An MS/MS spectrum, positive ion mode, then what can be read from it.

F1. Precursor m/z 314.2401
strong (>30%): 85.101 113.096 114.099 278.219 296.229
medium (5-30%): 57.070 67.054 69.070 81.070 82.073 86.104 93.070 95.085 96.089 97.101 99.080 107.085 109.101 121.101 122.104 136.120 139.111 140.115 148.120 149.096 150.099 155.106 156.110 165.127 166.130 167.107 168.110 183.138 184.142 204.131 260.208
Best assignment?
The ion is C18H33O4+. The selected precursor is its M+1 isotope peak. Eluted at 13.9 min.

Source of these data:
Source: Homo sapiens
Material: serum (reference material SRM 909c)
Method: LC-MS/MS positive, data-dependent MS2 setting IE2
Project: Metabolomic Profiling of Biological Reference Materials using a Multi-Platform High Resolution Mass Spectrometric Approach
Keywords: Metabolomics, Biofluid
